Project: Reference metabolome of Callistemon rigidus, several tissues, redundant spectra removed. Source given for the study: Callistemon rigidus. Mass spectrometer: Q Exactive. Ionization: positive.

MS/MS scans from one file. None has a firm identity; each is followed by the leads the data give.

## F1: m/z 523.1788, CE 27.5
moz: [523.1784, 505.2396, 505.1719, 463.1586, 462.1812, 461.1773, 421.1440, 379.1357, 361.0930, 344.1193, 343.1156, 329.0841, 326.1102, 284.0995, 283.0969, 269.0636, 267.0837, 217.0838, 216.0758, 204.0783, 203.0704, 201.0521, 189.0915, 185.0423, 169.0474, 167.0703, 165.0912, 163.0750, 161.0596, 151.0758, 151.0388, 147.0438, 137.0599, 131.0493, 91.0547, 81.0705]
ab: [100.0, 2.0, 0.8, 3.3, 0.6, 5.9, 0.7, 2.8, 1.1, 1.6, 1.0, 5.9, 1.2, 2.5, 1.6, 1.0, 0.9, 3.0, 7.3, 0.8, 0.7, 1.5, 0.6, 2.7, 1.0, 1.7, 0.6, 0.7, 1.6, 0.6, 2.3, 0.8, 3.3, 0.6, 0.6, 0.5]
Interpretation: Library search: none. Formula: undetermined. Losses from the precursor: C2H4O2 to 463.1586, C6H12O6 to 343.1156. By mass alone: 151.0758 C9H11O2+, 91.0547 C7H7+, 81.0705 C6H9+.

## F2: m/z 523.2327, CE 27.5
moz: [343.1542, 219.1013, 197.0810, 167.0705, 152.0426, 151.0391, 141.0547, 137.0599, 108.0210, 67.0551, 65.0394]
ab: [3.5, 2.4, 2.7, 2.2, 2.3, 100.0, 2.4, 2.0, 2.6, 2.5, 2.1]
label: [null, null, null, null, null, "C8H7O3+", null, null, null, null, null]
Interpretation: Ion formula probably C30H35O8+.

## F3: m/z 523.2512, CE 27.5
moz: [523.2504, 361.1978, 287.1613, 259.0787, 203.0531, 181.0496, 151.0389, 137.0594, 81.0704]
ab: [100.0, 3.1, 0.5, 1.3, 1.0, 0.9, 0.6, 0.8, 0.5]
label: ["C25H40NaO10+ (precursor)", "C19H30NaO5+ (C6H10O5 lost)", "C16H24NaO3+", "C9H16NaO7+", "C6H12NaO6+", "C9H9O4+", "C8H7O3+", "C8H9O2+", "C6H9+"]
Interpretation: Ion formula probably C25H40NaO10+.

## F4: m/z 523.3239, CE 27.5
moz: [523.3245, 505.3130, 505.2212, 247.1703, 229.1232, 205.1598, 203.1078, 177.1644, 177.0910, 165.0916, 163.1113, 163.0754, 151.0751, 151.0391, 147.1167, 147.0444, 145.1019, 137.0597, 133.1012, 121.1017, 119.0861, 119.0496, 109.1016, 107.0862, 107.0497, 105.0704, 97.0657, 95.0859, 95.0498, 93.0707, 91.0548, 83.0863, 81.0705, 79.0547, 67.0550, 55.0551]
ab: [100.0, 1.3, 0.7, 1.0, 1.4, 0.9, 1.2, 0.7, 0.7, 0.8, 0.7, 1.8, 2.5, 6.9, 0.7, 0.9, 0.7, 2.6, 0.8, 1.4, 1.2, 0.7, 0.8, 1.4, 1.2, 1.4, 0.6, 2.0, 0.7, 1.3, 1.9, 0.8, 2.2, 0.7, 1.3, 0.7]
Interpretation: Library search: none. Formula: undetermined. Losses from the precursor: H2O to 505.3130. By mass alone: 165.0916 C10H13O2+, 147.1167 C11H15+, 145.1019 C11H13+, 133.1012 C10H13+, 121.1017 C9H13+, 119.0861 C9H11+, 109.1016 C8H13+, 107.0862 C8H11+, 107.0497 C7H7O+, 105.0704 C8H9+, 95.0859 C7H11+, 95.0498 C6H7O+, 91.0548 C7H7+, 81.0705 C6H9+, 79.0547 C6H7+.

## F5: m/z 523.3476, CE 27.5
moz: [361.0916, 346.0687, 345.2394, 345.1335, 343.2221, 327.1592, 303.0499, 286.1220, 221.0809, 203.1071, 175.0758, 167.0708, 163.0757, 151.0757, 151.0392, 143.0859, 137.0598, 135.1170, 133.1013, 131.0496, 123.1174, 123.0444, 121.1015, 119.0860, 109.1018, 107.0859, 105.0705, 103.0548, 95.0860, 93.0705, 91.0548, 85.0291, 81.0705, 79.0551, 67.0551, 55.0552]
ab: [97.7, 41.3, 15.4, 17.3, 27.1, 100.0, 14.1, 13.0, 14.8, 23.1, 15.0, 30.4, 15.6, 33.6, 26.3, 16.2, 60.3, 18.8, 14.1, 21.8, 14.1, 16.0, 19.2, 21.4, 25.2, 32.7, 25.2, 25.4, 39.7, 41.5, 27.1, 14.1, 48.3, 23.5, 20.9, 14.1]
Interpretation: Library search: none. Formula: undetermined. By mass alone: 167.0708 C9H11O3+, 151.0757 C9H11O2+, 143.0859 C11H11+, 135.1170 C10H15+, 133.1013 C10H13+, 123.1174 C9H15+, 123.0444 C7H7O2+, 121.1015 C9H13+, 119.0860 C9H11+, 109.1018 C8H13+, 107.0859 C8H11+, 105.0705 C8H9+, 103.0548 C8H7+, 95.0860 C7H11+, 93.0705 C7H9+, 91.0548 C7H7+, 85.0291 C4H5O2+, 81.0705 C6H9+.

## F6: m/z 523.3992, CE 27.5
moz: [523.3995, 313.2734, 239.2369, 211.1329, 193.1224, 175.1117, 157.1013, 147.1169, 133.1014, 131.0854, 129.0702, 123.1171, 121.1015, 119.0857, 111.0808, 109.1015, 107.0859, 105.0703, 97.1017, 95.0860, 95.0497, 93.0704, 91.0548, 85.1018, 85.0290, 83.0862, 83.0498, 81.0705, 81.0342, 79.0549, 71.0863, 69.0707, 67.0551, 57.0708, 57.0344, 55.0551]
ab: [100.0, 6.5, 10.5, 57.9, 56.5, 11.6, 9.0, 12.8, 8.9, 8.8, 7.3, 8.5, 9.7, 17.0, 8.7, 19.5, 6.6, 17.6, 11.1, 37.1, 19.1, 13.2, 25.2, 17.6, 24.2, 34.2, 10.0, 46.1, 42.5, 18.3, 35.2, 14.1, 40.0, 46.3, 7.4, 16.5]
label: ["C31H55O6+ (precursor)", "C19H37O3+", "C16H31O+", "C12H19O3+", "C12H17O2+", "C12H15O+", "C12H13+", "C11H15+", "C10H13+", "C10H11+", "C10H9+", "C9H15+", "C9H13+", "C9H11+", "C7H11O+", "C8H13+", "C8H11+", "C8H9+", "C7H13+", "C7H11+", "C6H7O+", "C7H9+", "C7H7+", "C6H13+", "C4H5O2+", "C6H11+", "C5H7O+", "C6H9+", "C5H5O+", "C6H7+", "C5H11+", "C5H9+", "C5H7+", "C4H9+", "C3H5O+", "C4H7+"]
Interpretation: Ion formula probably C31H55O6+.

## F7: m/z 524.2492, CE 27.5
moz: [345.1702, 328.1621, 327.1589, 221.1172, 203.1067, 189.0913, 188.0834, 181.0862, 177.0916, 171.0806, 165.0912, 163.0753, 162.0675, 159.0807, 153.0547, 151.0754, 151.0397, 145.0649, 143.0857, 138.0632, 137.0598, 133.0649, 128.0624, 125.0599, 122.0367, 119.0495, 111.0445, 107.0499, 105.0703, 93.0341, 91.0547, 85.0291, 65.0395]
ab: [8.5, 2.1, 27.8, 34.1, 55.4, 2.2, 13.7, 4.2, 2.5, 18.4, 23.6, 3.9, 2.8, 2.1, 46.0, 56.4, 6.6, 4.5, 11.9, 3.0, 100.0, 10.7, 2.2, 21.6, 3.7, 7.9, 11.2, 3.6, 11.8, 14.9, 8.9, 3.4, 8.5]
label: ["C20H25O5+ (C6H13NO5 lost)", null, "C20H23O4+ (C6H15NO6 lost)", "C13H17O3+", "C13H15O2+", null, "C12H12O2+•", "C10H13O3+", null, "C12H11O+", "C10H13O2+", null, null, null, "C8H9O3+", "C9H11O2+", "C8H7O3+", "C10H9O+", "C11H11+", null, "C8H9O2+", "C9H9O+", null, "C7H9O2+", null, "C8H7O+", "C6H7O2+", null, "C8H9+", "C6H5O+", "C7H7+", null, "C5H5+"]
Interpretation: [M+NH4]+ of C26H34O10; a weak lead is COc1cc(C2OC(c3ccc(OC4OC(CO)C(O)C(O)C4O)c(OC)c3)C(C)C2C)ccc1O or something close to it. Class: Lignan glycosides.
Structure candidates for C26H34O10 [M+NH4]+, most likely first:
  0.27 COc1cc(C2OC(c3ccc(OC4OC(CO)C(O)C(O)C4O)c(OC)c3)C(C)C2C)ccc1O
  0.73 other

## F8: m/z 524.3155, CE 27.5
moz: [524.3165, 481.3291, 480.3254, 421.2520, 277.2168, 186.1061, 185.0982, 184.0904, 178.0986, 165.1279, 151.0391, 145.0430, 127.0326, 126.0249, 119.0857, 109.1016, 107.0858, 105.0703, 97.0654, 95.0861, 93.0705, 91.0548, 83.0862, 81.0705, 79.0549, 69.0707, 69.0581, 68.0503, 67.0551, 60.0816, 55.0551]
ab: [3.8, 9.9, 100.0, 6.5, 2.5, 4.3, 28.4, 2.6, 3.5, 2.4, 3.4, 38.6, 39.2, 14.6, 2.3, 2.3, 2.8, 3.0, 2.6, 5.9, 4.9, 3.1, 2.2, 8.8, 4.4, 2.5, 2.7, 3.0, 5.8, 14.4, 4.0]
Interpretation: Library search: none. Formula candidates: C27H46N3O5S+ (score 0.31, explains 77%). Losses from the precursor: CO2 to 480.3254. By mass alone: 95.0861 C7H11+, 81.0705 C6H9+.

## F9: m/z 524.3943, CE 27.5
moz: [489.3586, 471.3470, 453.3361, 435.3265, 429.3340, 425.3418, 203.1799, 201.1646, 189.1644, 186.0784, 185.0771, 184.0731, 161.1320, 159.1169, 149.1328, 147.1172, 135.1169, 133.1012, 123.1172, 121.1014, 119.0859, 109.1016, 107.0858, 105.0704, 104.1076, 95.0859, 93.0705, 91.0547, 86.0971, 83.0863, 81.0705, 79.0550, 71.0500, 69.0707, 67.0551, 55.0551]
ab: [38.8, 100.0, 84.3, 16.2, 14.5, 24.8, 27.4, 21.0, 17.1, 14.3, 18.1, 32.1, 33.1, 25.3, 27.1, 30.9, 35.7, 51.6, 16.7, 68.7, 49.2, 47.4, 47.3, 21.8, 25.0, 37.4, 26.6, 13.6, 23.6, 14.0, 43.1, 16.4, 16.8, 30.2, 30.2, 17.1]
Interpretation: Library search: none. Formula candidates: C30H54NO6+ (score 0.83, explains 87%). Under C30H54NO6+: fragments: 489.3586 C30H49O5+, 471.3470 C30H47O4+, 453.3361 C30H45O3+, 435.3265 C30H43O2+, 425.3418 C29H45O2+, 203.1799 C15H23+, 201.1646 C15H21+, 189.1644 C14H21+, 161.1320 C12H17+, 159.1169 C12H15+, 149.1328 C11H17+, 147.1172 C11H15+, 135.1169 C10H15+, 133.1012 C10H13+, 123.1172 C9H15+, 121.1014 C9H13+, 119.0859 C9H11+, 109.1016 C8H13+, 107.0858 C8H11+, 105.0704 C8H9+, 104.1076 C5H14NO+, 95.0859 C7H11+, 93.0705 C7H9+, 91.0547 C7H7+, 86.0971 C5H12N+, 83.0863 C6H11+, 81.0705 C6H9+, 79.0550 C6H7+, 71.0500 C4H7O+, 69.0707 C5H9+, 67.0551 C5H7+, 55.0551 C4H7+. Losses from the precursor: H2O + NH3 to 489.3586.

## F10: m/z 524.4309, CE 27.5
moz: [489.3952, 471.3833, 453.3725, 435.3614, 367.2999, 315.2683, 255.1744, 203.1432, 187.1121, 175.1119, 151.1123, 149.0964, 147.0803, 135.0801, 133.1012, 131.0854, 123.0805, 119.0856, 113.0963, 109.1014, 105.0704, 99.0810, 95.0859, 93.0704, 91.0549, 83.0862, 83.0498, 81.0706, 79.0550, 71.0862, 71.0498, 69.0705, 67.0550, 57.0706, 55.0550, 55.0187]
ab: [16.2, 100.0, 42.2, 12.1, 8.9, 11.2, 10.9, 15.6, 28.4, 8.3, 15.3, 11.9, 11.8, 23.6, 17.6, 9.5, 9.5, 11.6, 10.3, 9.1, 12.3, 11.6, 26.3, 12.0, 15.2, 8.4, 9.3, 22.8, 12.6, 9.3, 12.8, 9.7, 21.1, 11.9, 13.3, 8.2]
label: ["C31H53O4+ (H2O + NH3 lost)", "C31H51O3+ (2 H2O + NH3 lost)", "C31H49O2+ (H9NO3 lost)", "C31H47O+ (H11NO4 lost)", null, null, "C18H23O+", "C14H19O+", "C13H15O+", "C12H15O+", "C10H15O+", "C10H13O+", "C10H11O+", "C9H11O+", "C10H13+", "C10H11+", "C8H11O+", "C9H11+", "C7H13O+", "C8H13+", "C8H9+", "C6H11O+", "C7H11+", "C7H9+", "C7H7+", "C6H11+", "C5H7O+", "C6H9+", "C6H7+", "C5H11+", "C4H7O+", "C5H9+", "C5H7+", "C4H9+", "C4H7+", "C3H3O+"]
Interpretation: Ion formula probably C31H58NO5+.

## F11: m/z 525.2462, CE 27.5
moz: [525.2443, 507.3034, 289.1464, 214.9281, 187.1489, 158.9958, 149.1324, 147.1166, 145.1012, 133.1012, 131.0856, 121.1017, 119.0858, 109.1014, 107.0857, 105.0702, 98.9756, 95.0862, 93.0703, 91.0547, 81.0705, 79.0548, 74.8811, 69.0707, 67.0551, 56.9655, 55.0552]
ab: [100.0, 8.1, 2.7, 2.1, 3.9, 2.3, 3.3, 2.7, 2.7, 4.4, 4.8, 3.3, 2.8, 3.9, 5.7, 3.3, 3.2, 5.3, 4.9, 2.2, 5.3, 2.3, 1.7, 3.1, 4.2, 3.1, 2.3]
label: ["C28H38NaO8+ (precursor)", null, null, null, "C14H19+", null, "C11H17+", "C11H15+", "C11H13+", "C10H13+", "C10H11+", "C9H13+", "C9H11+", "C8H13+", "C8H11+", "C8H9+", null, "C7H11+", "C7H9+", "C7H7+", "C6H9+", "C6H7+", null, "C5H9+", "C5H7+", null, "C4H7+"]
Interpretation: Ion formula probably C28H38NaO8+.

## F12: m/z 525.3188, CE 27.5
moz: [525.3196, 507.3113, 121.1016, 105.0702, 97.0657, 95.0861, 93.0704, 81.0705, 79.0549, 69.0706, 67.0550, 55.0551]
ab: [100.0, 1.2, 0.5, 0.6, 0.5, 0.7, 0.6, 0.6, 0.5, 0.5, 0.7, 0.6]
label: ["C30H46NaO6+ (precursor)", null, "C9H13+", "C8H9+", "C6H9O+", "C7H11+", "C7H9+", "C6H9+", "C6H7+", "C5H9+", "C5H7+", "C4H7+"]
Interpretation: Ion formula probably C30H46NaO6+.

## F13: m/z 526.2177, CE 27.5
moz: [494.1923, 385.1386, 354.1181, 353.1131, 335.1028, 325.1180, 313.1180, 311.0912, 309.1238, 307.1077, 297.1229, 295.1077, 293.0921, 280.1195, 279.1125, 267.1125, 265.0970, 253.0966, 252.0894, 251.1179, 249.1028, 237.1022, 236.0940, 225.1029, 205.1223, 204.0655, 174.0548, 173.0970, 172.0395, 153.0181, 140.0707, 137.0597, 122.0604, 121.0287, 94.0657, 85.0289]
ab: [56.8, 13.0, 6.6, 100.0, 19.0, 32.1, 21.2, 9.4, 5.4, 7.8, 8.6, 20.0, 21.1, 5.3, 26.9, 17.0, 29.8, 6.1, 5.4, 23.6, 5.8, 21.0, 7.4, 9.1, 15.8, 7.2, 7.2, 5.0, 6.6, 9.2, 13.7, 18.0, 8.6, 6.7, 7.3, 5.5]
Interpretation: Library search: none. Formula candidates: C27H32N3O8+ (score 0.16, explains 100%). Losses from the precursor: CH4O to 494.1923. By mass alone: 140.0707 C7H10NO2+, 122.0604 C7H8NO+, 94.0657 C6H8N+, 85.0289 C4H5O2+.

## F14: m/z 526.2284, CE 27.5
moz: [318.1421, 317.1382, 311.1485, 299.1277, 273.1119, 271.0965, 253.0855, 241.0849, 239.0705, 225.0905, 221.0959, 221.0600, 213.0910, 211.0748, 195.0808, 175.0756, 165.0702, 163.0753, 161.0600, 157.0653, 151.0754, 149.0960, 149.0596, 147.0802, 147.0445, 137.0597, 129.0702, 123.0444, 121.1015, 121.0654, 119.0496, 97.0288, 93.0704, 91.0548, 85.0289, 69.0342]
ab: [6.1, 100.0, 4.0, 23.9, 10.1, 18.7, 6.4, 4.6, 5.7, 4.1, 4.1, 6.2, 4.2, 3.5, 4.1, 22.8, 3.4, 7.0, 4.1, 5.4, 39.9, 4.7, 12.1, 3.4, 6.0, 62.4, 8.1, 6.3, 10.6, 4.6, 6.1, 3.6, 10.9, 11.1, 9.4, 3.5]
label: [null, "C18H21O5+", "C16H23O6+", "C18H19O4+", "C16H17O4+", "C16H15O4+", "C16H13O3+", null, "C15H11O3+", "C15H13O2+", "C16H13O+", "C15H9O2+", "C14H13O2+", null, "C14H11O+", "C11H11O2+", null, "C10H11O2+", "C10H9O2+", "C11H9O+", "C9H11O2+", "C10H13O+", "C9H9O2+", null, "C9H7O2+", "C8H9O2+", "C10H9+", "C7H7O2+", "C9H13+", "C8H9O+", "C8H7O+", null, "C7H9+", "C7H7+", "C4H5O2+", null]
Interpretation: [M+NH4]+ of C25H32O11; a weak lead is 4,7'-Epoxy-3'-methoxy-4',5,9,9'-lignanetetrol 9'-glucoside, COc1cc(C2Oc3c(O)cc(CCCO)cc3C2COC2OC(CO)C(O)C(O)C2O)ccc1O or something close to it. Class: 2-arylbenzofuran flavonoids.

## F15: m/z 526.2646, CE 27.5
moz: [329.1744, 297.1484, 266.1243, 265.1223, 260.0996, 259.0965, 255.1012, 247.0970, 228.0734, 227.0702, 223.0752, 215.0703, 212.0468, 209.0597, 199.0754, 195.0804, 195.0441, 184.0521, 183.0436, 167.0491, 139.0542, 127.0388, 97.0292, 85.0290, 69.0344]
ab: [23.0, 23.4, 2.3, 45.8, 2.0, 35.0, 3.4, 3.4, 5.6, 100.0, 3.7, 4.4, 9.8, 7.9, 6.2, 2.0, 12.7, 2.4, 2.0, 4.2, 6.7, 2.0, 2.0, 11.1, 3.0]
label: ["C20H25O4+ (C6H15NO6 lost)", null, null, "C18H17O2+", null, "C15H15O4+", null, null, null, "C14H11O3+", null, "C13H11O3+", null, "C14H9O2+", "C13H11O2+", null, "C13H7O2+", null, null, "C12H7O+", "C11H7+", null, null, "C4H5O2+", null]
Interpretation: Likely formula C26H36O10 ([M+NH4]+, ion C26H40NO10+).

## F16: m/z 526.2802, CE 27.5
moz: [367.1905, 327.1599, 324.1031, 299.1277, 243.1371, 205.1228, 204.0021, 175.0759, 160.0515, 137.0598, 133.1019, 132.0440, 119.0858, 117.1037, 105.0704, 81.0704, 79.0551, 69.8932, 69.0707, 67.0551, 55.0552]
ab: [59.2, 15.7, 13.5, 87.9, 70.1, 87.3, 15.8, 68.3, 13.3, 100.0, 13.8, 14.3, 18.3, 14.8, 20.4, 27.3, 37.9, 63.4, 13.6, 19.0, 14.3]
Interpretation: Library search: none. Formula: undetermined. By mass alone: 133.1019 C10H13+, 119.0858 C9H11+, 105.0704 C8H9+, 81.0704 C6H9+.
